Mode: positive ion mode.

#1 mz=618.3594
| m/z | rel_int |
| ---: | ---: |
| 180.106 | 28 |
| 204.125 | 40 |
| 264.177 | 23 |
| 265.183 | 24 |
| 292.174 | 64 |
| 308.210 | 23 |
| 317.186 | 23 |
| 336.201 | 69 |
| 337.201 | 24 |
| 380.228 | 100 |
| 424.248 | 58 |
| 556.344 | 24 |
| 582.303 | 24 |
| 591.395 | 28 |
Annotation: Candidate ion formulas, none certain: C27H57NO12P+, score 0.20. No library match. Elutes at 173 s.

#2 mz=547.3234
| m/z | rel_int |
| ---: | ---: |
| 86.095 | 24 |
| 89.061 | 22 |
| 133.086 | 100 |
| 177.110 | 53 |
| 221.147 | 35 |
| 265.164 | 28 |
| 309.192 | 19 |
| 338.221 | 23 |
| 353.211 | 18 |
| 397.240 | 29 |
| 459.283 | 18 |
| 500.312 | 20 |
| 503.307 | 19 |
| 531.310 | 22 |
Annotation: Low-mass fragments fit 89.061 C4H9O2+, 86.095 C5H12N+. Commonly read as 89.061 (polyethylene glycol unit), 86.095 (leucine or isoleucine immonium), though other structures fit. Formula: undetermined. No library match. Elutes at 174 s.

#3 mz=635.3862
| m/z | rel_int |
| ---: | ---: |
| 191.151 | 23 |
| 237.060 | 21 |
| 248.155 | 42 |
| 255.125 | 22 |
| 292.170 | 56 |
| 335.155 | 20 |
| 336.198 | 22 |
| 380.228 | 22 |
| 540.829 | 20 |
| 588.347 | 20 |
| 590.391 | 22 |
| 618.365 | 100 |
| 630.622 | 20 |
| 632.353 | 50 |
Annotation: Tentative composition C28H59O15+. This scan alone may not settle the call. Much of the strong signal is not assigned to this ion. Elutes at 175 s.

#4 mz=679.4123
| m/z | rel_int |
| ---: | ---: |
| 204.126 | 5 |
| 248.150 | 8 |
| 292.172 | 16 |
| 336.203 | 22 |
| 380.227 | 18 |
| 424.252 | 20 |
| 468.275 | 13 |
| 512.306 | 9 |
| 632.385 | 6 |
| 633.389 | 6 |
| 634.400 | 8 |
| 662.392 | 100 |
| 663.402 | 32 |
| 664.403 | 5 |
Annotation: Tentative composition C30H63O16+. This scan alone may not settle the call. Elutes at 177 s.

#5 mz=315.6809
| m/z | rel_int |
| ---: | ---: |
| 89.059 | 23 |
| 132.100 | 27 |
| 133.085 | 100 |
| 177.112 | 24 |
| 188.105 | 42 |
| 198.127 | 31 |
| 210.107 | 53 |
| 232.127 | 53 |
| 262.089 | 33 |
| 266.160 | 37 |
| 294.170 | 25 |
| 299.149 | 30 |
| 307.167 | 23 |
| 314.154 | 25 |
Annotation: Low-mass fragments fit 89.059 C4H9O2+. Commonly read as 89.059 (polyethylene glycol unit), though other structures fit. Formula: undetermined. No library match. Elutes at 178 s.

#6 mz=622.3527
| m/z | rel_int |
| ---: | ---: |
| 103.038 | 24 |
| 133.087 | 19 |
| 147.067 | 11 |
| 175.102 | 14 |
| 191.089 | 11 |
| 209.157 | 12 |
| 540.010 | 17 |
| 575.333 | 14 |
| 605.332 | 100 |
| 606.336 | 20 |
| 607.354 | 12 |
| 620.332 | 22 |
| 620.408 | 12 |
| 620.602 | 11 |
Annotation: Low-mass fragments fit 103.038 C4H7O3+. Formula: undetermined. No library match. Elutes at 180 s.

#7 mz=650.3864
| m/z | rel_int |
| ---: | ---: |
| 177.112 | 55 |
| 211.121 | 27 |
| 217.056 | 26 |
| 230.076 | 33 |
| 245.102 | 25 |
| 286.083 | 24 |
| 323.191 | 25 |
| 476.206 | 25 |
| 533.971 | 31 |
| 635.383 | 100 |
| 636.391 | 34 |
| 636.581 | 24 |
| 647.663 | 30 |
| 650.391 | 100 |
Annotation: Candidate ion formulas, none certain: C35H56NO10+, score 0.15. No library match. Elutes at 180 s.

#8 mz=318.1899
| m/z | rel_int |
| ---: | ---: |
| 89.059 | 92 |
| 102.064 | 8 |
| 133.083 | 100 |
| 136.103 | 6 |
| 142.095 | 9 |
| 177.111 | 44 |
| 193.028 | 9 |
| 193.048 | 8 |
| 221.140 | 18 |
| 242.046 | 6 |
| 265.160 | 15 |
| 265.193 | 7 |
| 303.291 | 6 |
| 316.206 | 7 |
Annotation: Low-mass fragments fit 102.064 C3H8N3O+, 89.059 C4H9O2+. Commonly read as 89.059 (polyethylene glycol unit), though other structures fit. Formula: undetermined. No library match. Elutes at 181 s.

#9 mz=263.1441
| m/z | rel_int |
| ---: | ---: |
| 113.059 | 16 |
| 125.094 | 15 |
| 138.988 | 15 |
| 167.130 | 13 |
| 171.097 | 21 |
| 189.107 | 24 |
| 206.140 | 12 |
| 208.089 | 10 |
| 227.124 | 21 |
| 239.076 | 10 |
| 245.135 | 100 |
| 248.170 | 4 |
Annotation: Precursor loses H2O to 245.135, 2 H2O to 227.124. Formula: undetermined. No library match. Elutes at 183 s.

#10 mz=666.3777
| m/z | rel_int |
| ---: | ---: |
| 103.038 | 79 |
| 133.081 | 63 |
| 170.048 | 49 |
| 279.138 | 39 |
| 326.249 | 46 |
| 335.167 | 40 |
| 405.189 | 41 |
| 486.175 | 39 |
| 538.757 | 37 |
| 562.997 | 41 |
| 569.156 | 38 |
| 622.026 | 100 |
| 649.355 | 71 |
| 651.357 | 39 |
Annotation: Precursor loses NH3 to 649.355. Low-mass fragments fit 103.038 C4H7O3+. Formula: undetermined. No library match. Elutes at 184 s.

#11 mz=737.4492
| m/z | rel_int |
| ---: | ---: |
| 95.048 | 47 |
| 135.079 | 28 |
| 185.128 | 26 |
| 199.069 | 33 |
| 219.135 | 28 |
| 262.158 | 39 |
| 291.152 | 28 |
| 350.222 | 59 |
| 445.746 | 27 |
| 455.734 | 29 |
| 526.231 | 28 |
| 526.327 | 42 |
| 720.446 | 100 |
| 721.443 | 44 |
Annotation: Formula: undetermined. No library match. Elutes at 185 s.

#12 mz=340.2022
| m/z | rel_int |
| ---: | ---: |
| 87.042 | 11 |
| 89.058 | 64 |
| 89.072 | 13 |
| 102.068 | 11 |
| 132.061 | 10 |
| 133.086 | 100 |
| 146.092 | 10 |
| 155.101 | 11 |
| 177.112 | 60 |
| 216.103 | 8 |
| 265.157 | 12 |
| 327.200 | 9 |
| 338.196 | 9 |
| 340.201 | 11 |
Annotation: Low-mass fragments fit 89.072 C3H9N2O+, 89.058 C4H9O2+. Commonly read as 89.058 (polyethylene glycol unit), though other structures fit. Formula: undetermined. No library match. Elutes at 185 s.

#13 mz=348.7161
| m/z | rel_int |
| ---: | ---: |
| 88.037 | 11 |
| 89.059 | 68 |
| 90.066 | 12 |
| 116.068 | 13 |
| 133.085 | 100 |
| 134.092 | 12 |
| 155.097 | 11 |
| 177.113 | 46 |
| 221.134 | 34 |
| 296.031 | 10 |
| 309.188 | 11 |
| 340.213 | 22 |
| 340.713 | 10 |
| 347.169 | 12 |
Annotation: Low-mass fragments fit 89.059 C4H9O2+. Commonly read as 89.059 (polyethylene glycol unit), though other structures fit. Formula: undetermined. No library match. Elutes at 186 s.

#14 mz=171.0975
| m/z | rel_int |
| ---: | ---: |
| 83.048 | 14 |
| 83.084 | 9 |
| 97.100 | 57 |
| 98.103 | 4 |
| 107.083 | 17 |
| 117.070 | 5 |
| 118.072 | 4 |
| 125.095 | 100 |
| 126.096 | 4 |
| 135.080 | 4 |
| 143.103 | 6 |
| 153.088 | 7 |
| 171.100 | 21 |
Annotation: Precursor loses CH2O2 + H2O to 107.083. Formula: undetermined. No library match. Elutes at 188 s.

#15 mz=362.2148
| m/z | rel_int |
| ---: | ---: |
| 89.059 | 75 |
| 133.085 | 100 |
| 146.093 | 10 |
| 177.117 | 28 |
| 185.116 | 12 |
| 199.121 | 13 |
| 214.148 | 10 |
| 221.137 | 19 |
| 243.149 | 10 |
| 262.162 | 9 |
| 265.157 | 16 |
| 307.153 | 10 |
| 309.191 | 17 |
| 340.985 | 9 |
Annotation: Low-mass fragments fit 89.059 C4H9O2+. Commonly read as 89.059 (polyethylene glycol unit), though other structures fit. Formula: undetermined. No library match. Elutes at 190 s.

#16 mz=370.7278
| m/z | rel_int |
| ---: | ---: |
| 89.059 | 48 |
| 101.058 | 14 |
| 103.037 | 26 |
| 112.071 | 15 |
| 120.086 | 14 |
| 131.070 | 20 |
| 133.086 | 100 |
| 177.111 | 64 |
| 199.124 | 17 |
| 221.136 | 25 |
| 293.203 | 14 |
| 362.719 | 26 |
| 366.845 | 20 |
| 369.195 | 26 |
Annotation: Low-mass fragments fit 103.037 C4H7O3+, 89.059 C4H9O2+. Commonly read as 89.059 (polyethylene glycol unit), though other structures fit. Formula: undetermined. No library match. Elutes at 190 s.

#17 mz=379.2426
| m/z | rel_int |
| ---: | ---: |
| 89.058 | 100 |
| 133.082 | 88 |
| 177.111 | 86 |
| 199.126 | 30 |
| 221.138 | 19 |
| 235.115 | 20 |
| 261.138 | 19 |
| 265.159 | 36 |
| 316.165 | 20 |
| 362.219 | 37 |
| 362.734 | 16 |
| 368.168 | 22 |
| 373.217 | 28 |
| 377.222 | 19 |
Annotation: Low-mass fragments fit 89.058 C4H9O2+. Commonly read as 89.058 (polyethylene glycol unit), though other structures fit. Formula: undetermined. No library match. Elutes at 190 s.

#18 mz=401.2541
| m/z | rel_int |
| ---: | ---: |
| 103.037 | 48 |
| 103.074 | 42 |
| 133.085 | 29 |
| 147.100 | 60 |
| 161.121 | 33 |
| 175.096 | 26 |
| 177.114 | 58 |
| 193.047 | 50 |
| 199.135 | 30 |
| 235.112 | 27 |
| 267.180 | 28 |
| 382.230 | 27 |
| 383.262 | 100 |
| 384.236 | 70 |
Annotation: Formula: undetermined. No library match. Elutes at 194 s.

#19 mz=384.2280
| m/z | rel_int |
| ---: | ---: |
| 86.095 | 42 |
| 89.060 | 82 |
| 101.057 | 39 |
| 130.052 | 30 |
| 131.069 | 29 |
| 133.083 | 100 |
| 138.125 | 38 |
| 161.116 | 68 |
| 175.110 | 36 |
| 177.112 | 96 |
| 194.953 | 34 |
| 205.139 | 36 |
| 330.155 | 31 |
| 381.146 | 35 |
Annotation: Low-mass fragments fit 89.060 C4H9O2+, 86.095 C5H12N+. Commonly read as 89.060 (polyethylene glycol unit), 86.095 (leucine or isoleucine immonium), though other structures fit. Formula: undetermined. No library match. Elutes at 194 s.

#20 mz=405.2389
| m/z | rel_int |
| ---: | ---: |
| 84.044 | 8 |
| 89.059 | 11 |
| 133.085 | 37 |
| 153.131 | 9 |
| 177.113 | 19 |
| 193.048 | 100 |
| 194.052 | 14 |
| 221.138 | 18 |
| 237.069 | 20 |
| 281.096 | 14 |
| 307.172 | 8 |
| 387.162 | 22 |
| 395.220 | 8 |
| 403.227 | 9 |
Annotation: Low-mass fragments fit 89.059 C4H9O2+. Candidate ion formulas, none certain: C22H33N2O5+, score 0.13. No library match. Elutes at 194 s.

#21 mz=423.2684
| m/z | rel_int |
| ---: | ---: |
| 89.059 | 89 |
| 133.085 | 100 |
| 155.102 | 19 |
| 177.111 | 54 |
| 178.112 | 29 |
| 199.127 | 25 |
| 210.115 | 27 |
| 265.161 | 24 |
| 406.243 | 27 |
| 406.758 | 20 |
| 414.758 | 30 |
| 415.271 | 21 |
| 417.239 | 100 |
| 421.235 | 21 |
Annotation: Precursor loses NH3 to 406.243. Low-mass fragments fit 89.059 C4H9O2+. Commonly read as 89.059 (polyethylene glycol unit), though other structures fit. Formula: undetermined. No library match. Elutes at 195 s.

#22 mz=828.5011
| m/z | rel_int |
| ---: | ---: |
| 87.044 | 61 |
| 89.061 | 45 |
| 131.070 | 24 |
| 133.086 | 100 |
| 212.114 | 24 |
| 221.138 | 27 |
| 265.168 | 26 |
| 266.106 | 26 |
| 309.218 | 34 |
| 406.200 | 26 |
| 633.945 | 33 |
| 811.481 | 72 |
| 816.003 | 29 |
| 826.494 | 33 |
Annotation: Precursor loses NH3 to 811.481. Low-mass fragments fit 89.061 C4H9O2+, 87.044 C4H7O2+. Commonly read as 89.061 (polyethylene glycol unit), though other structures fit. Formula: undetermined. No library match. Elutes at 196 s.

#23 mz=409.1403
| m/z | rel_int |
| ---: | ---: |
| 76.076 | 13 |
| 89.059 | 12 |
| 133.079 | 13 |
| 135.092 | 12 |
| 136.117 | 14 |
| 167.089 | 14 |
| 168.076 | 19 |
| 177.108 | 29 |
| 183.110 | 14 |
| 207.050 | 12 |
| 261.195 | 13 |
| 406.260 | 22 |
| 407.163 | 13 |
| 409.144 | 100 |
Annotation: Low-mass fragments fit 89.059 C4H9O2+, 76.076 C3H10NO+. Commonly read as 89.059 (polyethylene glycol unit), though other structures fit. Formula: undetermined. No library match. Elutes at 196 s.

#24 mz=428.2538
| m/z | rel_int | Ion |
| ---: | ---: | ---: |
| 80.054 | 5 |  |
| 87.043 | 5 |  |
| 89.058 | 43 |  |
| 133.085 | 100 | C6H13O3+ |
| 155.097 | 10 |  |
| 163.107 | 4 | C6H15N2O3+ |
| 177.109 | 36 |  |
| 199.123 | 10 | C13H15N2+ |
| 221.136 | 10 |  |
| 221.166 | 4 | C13H21N2O+ |
| 333.193 | 4 | C17H25N4O3+ (C2H9NO3 lost) |
| 368.190 | 4 | C16H26N5O5+ (C3H8O lost) |
| 370.240 | 5 | C17H32N5O4+ (C2H2O2 lost) |
| 397.247 | 6 |  |
Annotation: Tentative composition C19H34N5O6+. The call may need more than this one scan. Elutes at 198 s.
Candidates for C19H33N5O6 [M+H]+, with the chance of each: CC(C)C(N)C(=O)NCC(=O)N1CCCC1C(=O)NC(C(=O)NCC(=O)O)C(C)C (in silico): 8% | CC(C)C(N)C(=O)N1CCCC1C(=O)NCC(=O)NC(C(=O)NCC(=O)O)C(C)C: 6% | not listed: 86%

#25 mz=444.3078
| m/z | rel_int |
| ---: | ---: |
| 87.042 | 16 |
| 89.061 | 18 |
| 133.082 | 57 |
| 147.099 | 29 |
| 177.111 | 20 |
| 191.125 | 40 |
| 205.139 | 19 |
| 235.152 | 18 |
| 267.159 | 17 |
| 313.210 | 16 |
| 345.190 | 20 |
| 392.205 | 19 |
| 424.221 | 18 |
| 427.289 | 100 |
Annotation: Low-mass fragments fit 89.061 C4H9O2+, 87.042 C4H7O2+. Commonly read as 89.061 (polyethylene glycol unit), though other structures fit. Formula: undetermined. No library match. Elutes at 201 s.

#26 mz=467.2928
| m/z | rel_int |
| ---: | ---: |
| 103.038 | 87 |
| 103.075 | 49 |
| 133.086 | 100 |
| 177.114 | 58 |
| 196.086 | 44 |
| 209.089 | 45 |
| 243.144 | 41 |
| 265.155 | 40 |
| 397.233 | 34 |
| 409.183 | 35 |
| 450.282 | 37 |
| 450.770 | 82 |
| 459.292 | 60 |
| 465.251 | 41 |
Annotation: Low-mass fragments fit 103.038 C4H7O3+. Formula: undetermined. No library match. Elutes at 202 s.

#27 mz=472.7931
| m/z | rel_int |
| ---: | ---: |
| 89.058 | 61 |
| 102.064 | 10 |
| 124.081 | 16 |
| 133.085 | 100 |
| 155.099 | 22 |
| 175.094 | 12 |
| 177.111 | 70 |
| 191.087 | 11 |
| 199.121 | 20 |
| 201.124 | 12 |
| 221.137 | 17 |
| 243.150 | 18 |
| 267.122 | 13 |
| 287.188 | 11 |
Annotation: Low-mass fragments fit 102.064 C3H8N3O+, 89.058 C4H9O2+. Commonly read as 89.058 (polyethylene glycol unit), though other structures fit. Formula: undetermined. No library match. Elutes at 203 s.

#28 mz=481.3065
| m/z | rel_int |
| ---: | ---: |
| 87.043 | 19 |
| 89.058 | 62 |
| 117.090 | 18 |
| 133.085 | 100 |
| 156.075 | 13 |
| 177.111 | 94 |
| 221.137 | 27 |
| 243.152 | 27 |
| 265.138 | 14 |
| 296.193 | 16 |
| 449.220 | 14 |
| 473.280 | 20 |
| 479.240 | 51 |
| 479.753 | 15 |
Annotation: Low-mass fragments fit 89.058 C4H9O2+, 87.043 C4H7O2+. Commonly read as 89.058 (polyethylene glycol unit), though other structures fit. Formula: undetermined. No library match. Elutes at 203 s.

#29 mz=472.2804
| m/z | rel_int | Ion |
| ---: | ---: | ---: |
| 89.058 | 71 | C4H9O2+ |
| 131.073 | 7 |  |
| 133.085 | 100 | C6H13O3+ |
| 134.088 | 12 |  |
| 155.100 | 19 |  |
| 175.097 | 6 | C8H15O4+ |
| 177.110 | 65 | C8H17O4+ |
| 199.127 | 12 |  |
| 209.107 | 8 |  |
| 219.122 | 6 | C10H19O5+ |
| 221.137 | 21 | C10H21O5+ |
| 243.152 | 15 |  |
| 249.173 | 7 |  |
| 265.162 | 10 | C12H25O6+ |
Annotation: Tentative composition C20H42NO11+. This scan alone may not settle the call. Elutes at 204 s.

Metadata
Organism: Homo sapiens
MS platform: maXis
Preparation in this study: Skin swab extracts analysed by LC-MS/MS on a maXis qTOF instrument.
Material: skin swab extract
Data set: skin swabs
